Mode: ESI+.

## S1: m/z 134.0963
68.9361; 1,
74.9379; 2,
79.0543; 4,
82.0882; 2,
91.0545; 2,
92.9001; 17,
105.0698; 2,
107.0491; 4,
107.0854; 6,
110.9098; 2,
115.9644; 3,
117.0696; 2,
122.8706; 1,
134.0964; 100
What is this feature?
Ion formula C9H12N+; adduct and structure open. Retention 85 s.

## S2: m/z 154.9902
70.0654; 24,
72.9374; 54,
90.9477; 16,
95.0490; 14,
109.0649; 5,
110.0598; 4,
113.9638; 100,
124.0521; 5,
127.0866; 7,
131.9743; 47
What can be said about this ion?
Reads as iron adduct ion (FeC4H7N2O+). Retention 86 s.

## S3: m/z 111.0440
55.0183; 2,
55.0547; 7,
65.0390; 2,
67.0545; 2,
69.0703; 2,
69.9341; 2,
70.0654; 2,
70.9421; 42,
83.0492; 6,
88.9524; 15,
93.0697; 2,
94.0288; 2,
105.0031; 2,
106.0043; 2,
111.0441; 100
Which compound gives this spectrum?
Ion C6H7O2+, likely [M+H]+ of C6H6O2; structure open. Retention 95 s.

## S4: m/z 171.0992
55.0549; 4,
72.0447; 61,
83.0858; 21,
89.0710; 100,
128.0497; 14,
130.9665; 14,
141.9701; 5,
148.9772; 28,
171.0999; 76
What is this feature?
Tentative composition C7H16NaO3+. This ion alone may not settle the call. Retention 95 s.

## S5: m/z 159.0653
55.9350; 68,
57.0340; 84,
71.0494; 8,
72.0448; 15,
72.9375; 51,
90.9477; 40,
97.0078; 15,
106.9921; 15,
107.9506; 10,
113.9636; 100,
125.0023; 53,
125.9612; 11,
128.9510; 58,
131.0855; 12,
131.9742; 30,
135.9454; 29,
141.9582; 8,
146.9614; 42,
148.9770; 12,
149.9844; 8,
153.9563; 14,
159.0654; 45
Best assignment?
Tentative composition C7H11O4+. This scan alone may not settle the call. Some main peaks are unassigned, so the spectrum may be mixed. Retention 96 s.

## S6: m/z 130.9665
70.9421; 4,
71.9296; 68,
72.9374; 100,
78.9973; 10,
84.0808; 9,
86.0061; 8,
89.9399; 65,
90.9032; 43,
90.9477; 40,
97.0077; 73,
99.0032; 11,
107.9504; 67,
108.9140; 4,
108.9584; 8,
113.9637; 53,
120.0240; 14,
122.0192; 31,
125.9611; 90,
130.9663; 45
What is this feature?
Reads as iron adduct ion (FeC2H5NO2+). Retention 96 s.

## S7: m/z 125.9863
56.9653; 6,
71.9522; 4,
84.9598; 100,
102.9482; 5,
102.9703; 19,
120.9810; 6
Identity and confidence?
Reads as calcium adduct ion (CaC3H4NO2+). Retention 97 s.

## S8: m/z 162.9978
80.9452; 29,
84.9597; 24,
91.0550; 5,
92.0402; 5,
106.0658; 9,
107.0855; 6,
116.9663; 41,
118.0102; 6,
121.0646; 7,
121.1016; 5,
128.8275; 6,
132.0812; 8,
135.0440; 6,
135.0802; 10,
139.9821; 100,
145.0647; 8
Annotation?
Reads as inorganic or metal-containing ion. Retention 98 s.

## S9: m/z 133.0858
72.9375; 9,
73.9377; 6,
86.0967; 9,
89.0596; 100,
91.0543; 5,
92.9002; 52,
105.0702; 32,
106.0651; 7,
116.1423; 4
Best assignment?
[M+H]+ of C6H12O3; a weak lead is Paraldehyde, CC1OC(C)OC(C)O1 or something close to it. Retention 107 s.
Fragment ions: 89.0596 C4H9O2+ loss of C2H4O
Possible structures for C6H12O3 [M+H]+ (probability): Paraldehyde, CC1OC(C)OC(C)O1 (0.32); 9-Crown-3, C1COCCOCCO1 (0.19); other (0.49)

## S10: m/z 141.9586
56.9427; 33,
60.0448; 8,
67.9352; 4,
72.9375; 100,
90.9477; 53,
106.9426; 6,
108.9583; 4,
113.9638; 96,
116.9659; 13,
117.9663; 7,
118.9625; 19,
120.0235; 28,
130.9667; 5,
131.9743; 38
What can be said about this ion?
Reads as inorganic or metal-containing ion. Retention 110 s.

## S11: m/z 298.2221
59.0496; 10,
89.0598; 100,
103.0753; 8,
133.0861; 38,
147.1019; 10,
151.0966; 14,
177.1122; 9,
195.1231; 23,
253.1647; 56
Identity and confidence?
Tentative composition C13H32NO6+. Retention 111 s.
Fragment ions: 59.0496 C3H7O+; 89.0598 C4H9O2+; 103.0753 C5H11O2+; 133.0861 C6H13O3+; 147.1019 C7H15O3+; 151.0966 C6H15O4+; 195.1231 C8H19O5+; 253.1647 C11H25O6+ loss of C2H7N

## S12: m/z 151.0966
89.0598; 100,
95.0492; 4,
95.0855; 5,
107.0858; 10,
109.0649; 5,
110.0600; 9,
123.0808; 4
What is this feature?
[M+H]+ of C6H14O4; a weak lead is Triethylene glycol, OCCOCCOCCO or something close to it. Class: Organooxygen compounds. Retention 111 s.
Fragment ions: 89.0598 C4H9O2+ loss of C2H6O2
Possible structures for C6H14O4 [M+H]+ (probability): Triethylene glycol, OCCOCCOCCO (0.47); other (0.53)

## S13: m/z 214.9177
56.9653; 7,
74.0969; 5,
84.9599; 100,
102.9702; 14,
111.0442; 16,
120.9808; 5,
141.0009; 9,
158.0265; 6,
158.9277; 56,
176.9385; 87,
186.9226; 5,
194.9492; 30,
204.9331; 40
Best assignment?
Reads as inorganic or metal-containing ion. Retention 112 s.

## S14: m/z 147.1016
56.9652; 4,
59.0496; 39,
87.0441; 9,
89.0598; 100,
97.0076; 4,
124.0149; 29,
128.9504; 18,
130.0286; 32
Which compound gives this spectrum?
Ion C7H15O3+, likely [M+H]+ of C7H14O3; structure open. Retention 114 s.
Fragment ions: 59.0496 C3H7O+ loss of C4H8O2; 87.0441 C4H7O2+ loss of C3H8O; 89.0598 C4H9O2+ loss of C3H6O
Possible structures for C7H14O3 [M+H]+ (probability): 2-(2-prop-1-en-2-yloxyethoxy)ethanol, C=C(C)OCCOCCO (0.12); 2-(2-prop-2-enoxyethoxy)ethanol, C=CCOCCOCCO (0.11); 1,4,7-trioxecane, C1COCCOCCOC1 (0.04); 2,2-dimethyl-1,3,6-trioxocane, CC1(C)OCCOCCO1 (0.04); other (0.69)

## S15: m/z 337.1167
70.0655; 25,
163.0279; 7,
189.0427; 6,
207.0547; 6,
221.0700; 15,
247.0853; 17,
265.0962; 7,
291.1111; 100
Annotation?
Mass differences fit CH2O2 to 291.1111. By mass alone: 70.0655 C4H8N+. No formula scored well. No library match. Retention 116 s.

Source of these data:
Source: Homo sapiens
Instrument: Q Exactive
Extract: 80% methanol
Time: waking
Material: saliva
Project: SEED - Saliva Dataset
